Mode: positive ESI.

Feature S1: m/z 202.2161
59.0494 | 2; 69.0697 | 5 "C5H9+"; 71.0857 | 55 "C5H11+"; 71.9296 | 11
72.0888 | 3; 72.9364 | 5; 76.0548 | 3; 76.0758 | 79 "C3H10NO+"
77.0793 | 3; 81.0696 | 3; 83.0848 | 6 "C6H11+"; 84.0144 | 2
85.1011 | 58 "C6H13+"; 86.1057 | 3; 88.0172 | 2; 89.9399 | 2
91.0544 | 6; 95.0852 | 2; 99.9359 | 2; 105.0693 | 5
109.0697 | 2; 114.9832 | 3; 118.0394 | 2; 118.9437 | 2
128.9517 | 5; 129.0713 | 2; 131.9743 | 3; 141.9581 | 2
148.9780 | 2; 148.9903 | 2; 158.9749 | 2; 159.9692 | 3
160.1218 | 2; 162.9671 | 2; 185.1900 | 2; 202.2164 | 100 "precursor"
Annotation?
Ion C12H28NO+, likely [M+H]+ of C12H27NO; structure open. Observed at 19.1 min.

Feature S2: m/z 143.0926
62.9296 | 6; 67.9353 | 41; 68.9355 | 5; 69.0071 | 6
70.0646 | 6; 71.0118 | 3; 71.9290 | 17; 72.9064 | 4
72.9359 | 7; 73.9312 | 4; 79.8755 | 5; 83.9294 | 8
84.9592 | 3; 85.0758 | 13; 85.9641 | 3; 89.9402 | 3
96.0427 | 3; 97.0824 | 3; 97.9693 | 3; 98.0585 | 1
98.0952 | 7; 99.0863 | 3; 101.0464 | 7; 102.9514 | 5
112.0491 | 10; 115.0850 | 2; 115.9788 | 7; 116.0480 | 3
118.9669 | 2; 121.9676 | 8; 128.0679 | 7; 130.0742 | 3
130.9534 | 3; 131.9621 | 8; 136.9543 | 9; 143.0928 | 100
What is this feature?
Neutral losses: C3H6 to 101.0464. Fragments with one fitting formula: 85.0758 C4H9N2+, 70.0646 C4H8N+. Possible markers: 70.0646 (proline immonium). Observed at 19.1 min.

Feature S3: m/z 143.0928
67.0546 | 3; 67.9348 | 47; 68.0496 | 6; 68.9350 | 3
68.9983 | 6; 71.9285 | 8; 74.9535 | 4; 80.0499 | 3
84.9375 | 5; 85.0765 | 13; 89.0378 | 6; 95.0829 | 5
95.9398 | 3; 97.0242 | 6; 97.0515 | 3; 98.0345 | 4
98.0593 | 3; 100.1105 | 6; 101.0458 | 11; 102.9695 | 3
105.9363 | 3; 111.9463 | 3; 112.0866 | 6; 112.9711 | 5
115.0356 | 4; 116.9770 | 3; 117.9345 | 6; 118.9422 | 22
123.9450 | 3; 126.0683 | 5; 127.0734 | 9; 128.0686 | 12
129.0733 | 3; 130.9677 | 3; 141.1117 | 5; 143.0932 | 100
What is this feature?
Neutral losses: C3H6 to 101.0458. Fragments with one fitting formula: 112.0866 C5H10N3+, 98.0345 C3H4N3O+, 85.0765 C4H9N2+, 68.0496 C4H6N+, 67.0546 C5H7+. Observed at 19.1 min.

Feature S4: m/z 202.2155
57.0828 | 2; 69.0693 | 4 "C5H9+"; 71.0856 | 68 "C5H11+"; 71.9293 | 11
72.0887 | 7; 72.9362 | 8; 76.0758 | 66 "C3H10NO+"; 77.0395 | 2
81.0698 | 2; 83.0856 | 2; 85.1012 | 59 "C6H13+"; 86.1053 | 5
91.0556 | 2; 96.0074 | 2; 100.9431 | 2; 108.0904 | 2
113.9636 | 6; 114.9560 | 2; 114.9820 | 2; 115.0561 | 2
116.0560 | 1; 124.9598 | 2; 128.0625 | 2; 128.9503 | 3
129.9526 | 2; 130.9673 | 2; 131.0856 | 2; 141.9581 | 9
144.0829 | 2; 150.0922 | 1; 156.9987 | 1; 159.9709 | 2
202.2163 | 100 "precursor"
Best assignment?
Ion C12H28NO+, likely [M+H]+ of C12H27NO; structure open. A better scan would help confirm this. Observed at 19.1 min.

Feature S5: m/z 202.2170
71.0854 | 100 "C5H11+"; 71.9289 | 13; 72.0878 | 3; 72.9366 | 5
76.0759 | 71 "C3H10NO+"; 77.0786 | 4; 79.0541 | 3; 83.0846 | 5 "C6H11+"
85.1013 | 47 "C6H13+"; 86.1043 | 3; 91.0542 | 3; 97.9690 | 3
100.9687 | 2; 102.9468 | 4; 109.0648 | 2; 113.9624 | 5
114.9649 | 2; 116.0610 | 2; 127.1473 | 3; 128.9503 | 6
130.9647 | 3; 131.0474 | 2; 141.9576 | 3; 146.9678 | 2
185.1907 | 3; 202.2164 | 78 "precursor"
What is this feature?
Ion C12H28NO+, likely [M+H]+ of C12H27NO; structure open. Observed at 19.2 min.

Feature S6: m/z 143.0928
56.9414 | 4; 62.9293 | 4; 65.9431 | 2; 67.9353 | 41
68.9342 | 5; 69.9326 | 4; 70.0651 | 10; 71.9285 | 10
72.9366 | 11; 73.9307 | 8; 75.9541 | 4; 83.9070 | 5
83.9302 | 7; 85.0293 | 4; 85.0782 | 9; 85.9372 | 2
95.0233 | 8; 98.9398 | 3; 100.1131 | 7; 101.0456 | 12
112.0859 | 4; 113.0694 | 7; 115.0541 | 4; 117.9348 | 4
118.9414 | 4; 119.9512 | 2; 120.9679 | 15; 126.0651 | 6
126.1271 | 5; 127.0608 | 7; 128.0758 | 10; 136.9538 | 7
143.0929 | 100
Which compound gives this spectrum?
Neutral losses: C3H6 to 101.0456. Fragments with one fitting formula: 70.0651 C4H8N+. Possible markers: 70.0651 (proline immonium). Observed at 19.2 min.

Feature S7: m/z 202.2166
69.0695 | 2; 71.0389 | 2; 71.0858 | 76 "C5H11+"; 71.9301 | 8
72.0881 | 4; 72.9370 | 8; 76.0462 | 2; 76.0758 | 69 "C3H10NO+"
77.0789 | 2; 83.0848 | 3; 85.1013 | 78 "C6H13+"; 86.1044 | 2
89.9403 | 3; 90.9481 | 2; 93.0704 | 2; 95.0927 | 2
97.1008 | 2; 97.9692 | 2; 112.9569 | 3; 119.0834 | 2
123.0802 | 3; 127.1474 | 2; 141.9572 | 4; 144.9599 | 2
145.1030 | 4; 147.1157 | 2; 148.9784 | 3; 159.9702 | 2
185.1917 | 3; 202.2164 | 100 "precursor"
Annotation?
Ion C12H28NO+, likely [M+H]+ of C12H27NO; structure open. Observed at 19.2 min.

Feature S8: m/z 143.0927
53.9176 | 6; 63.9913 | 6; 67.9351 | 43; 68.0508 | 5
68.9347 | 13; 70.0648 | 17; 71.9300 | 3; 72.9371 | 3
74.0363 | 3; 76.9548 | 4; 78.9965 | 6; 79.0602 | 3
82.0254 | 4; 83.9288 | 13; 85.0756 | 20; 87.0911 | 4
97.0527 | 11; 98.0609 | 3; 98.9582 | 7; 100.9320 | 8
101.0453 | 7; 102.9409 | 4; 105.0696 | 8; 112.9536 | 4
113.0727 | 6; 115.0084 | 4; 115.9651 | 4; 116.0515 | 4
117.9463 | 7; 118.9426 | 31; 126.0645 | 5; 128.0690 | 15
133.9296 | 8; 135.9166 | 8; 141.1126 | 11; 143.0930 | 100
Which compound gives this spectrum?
Neutral losses: C3H6 to 101.0453. Fragments with one fitting formula: 87.0911 C4H11N2+, 85.0756 C4H9N2+, 70.0648 C4H8N+. Possible markers: 70.0648 (proline immonium). Observed at 19.2 min.

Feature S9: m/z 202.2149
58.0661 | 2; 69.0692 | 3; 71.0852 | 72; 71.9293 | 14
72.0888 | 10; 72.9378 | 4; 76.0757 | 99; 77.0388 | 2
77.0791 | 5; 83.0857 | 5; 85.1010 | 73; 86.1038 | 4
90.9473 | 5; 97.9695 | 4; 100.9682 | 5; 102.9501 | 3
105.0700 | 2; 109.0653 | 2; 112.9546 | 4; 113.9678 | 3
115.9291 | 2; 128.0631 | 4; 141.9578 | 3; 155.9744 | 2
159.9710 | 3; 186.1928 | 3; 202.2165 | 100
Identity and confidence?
Fragments with one fitting formula: 85.1010 C6H13+, 76.0757 C3H10NO+, 71.0852 C5H11+. Observed at 19.2 min.

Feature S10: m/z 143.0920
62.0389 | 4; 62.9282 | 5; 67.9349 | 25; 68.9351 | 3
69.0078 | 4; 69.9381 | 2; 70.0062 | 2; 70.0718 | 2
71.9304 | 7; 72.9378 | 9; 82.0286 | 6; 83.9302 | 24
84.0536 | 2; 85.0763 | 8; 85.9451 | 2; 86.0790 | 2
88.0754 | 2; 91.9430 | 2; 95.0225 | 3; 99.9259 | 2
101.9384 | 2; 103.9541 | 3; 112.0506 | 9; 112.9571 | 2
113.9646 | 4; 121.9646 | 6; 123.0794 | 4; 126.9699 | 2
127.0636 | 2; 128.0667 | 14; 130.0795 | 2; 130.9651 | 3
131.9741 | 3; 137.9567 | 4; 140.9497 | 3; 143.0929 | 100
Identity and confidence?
Neutral losses: CH5N to 112.0506. Fragments with one fitting formula: 112.0506 C4H6N3O+, 88.0754 C4H10NO+, 85.0763 C4H9N2+, 82.0286 C4H4NO+, 69.0078 C2HN2O+. Observed at 19.2 min.

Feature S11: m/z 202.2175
56.0305 | 2; 58.0661 | 2; 69.0698 | 6 "C5H9+"; 71.0858 | 66 "C5H11+"
71.9289 | 5; 72.9369 | 6; 76.0758 | 100 "C3H10NO+"; 77.0785 | 4
83.0857 | 3; 85.1014 | 70 "C6H13+"; 86.1068 | 3; 91.0534 | 4
97.9686 | 2; 105.0703 | 3; 123.0807 | 5; 130.9670 | 6
159.9715 | 2; 202.2168 | 100 "precursor"
Best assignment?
Ion C12H28NO+, likely [M+H]+ of C12H27NO; structure open. Observed at 19.2 min.

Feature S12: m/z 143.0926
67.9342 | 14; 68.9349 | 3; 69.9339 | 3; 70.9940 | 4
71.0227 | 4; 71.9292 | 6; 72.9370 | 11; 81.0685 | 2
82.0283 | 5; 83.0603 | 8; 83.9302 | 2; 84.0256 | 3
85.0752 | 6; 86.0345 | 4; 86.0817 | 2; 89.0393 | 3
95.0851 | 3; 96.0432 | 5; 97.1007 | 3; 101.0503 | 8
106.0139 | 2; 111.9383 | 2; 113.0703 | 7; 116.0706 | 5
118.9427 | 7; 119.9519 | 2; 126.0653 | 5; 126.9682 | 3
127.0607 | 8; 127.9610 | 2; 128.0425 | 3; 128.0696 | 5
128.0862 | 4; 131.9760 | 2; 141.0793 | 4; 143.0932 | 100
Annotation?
Neutral losses: NH3 to 126.0653. Fragments with one fitting formula: 116.0706 C5H10NO2+, 113.0703 C5H9N2O+, 97.1007 C7H13+, 95.0851 C7H11+, 83.0603 C4H7N2+, 82.0283 C4H4NO+. Observed at 19.2 min.

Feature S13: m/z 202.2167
69.0700 | 14 "C5H9+"; 71.0858 | 73 "C5H11+"; 71.9293 | 8; 72.0886 | 6
72.9367 | 8; 76.0757 | 98 "C3H10NO+"; 77.0823 | 2; 79.0562 | 3
83.0856 | 3; 85.1012 | 70 "C6H13+"; 86.1044 | 8; 102.9468 | 3
107.0913 | 2; 113.9642 | 7; 118.9420 | 3; 119.0601 | 3
119.0855 | 3; 119.9516 | 2; 128.9514 | 3; 133.1073 | 2
141.9589 | 6; 144.9572 | 3; 145.1002 | 2; 148.9775 | 2
150.9818 | 2; 159.9690 | 6; 185.1885 | 4; 202.2165 | 100 "precursor"
Annotation?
Ion C12H28NO+, likely [M+H]+ of C12H27NO; structure open. Observed at 19.2 min.

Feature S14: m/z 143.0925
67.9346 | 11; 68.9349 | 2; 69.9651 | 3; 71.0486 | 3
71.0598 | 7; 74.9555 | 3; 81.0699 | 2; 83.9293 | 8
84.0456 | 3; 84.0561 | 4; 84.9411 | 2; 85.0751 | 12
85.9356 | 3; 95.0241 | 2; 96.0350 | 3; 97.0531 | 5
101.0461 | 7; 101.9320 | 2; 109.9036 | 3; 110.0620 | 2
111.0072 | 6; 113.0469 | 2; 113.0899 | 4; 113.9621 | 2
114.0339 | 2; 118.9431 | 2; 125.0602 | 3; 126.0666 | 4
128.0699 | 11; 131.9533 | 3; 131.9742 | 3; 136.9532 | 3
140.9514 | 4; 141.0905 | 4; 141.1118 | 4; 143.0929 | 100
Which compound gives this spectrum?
Neutral losses: NH3 to 126.0666, C3H6 to 101.0461. Fragments with one fitting formula: 81.0699 C6H9+, 71.0598 C3H7N2+. Observed at 19.2 min.

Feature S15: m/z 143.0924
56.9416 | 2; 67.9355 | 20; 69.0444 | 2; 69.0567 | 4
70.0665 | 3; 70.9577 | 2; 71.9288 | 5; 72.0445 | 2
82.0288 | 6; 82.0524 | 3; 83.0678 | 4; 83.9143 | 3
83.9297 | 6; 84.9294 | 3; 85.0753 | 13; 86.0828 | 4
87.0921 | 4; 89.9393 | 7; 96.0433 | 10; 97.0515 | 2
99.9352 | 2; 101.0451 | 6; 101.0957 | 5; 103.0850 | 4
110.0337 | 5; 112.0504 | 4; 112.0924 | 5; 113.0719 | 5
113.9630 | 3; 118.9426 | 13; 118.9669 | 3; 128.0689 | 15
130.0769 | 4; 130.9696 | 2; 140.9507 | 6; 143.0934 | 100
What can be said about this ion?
Neutral losses: CH5N to 112.0504, C3H6 to 101.0451, C2H6O to 97.0515. Fragments with one fitting formula: 112.0504 C4H6N3O+, 87.0921 C4H11N2+, 82.0288 C4H4NO+, 72.0445 C3H6NO+, 69.0444 C3H5N2+. Observed at 19.3 min.

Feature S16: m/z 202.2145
58.0641 | 2; 68.9421 | 2; 69.0694 | 8 "C5H9+"; 69.9353 | 2
71.0854 | 77 "C5H11+"; 71.9320 | 7; 72.0883 | 5; 72.9395 | 2
76.0758 | 68 "C3H10NO+"; 79.0190 | 2; 80.0492 | 3; 81.0698 | 3 "C6H9+"
83.0857 | 5 "C6H11+"; 85.1014 | 63 "C6H13+"; 86.1051 | 3; 91.0545 | 2
102.9493 | 3; 110.9123 | 2; 112.9554 | 2; 113.9816 | 2
115.0557 | 2; 119.0858 | 2; 128.0330 | 2; 128.0614 | 2
130.9660 | 4; 131.0828 | 2; 141.0706 | 2; 141.9578 | 5
144.9578 | 2; 144.9940 | 2; 145.1024 | 2; 159.9700 | 3
163.0157 | 2; 185.1912 | 2; 202.2167 | 100 "precursor"
What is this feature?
Ion C12H28NO+, likely [M+H]+ of C12H27NO; structure open. Observed at 19.3 min.

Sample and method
Organism or sample type: Talaromyces amestolkiae
MS platform: impact II
Preparation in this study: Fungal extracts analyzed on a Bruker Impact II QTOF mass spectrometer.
Material: fungal extract
Dataset: Set of Amazonian fungal strains part 3
Accession: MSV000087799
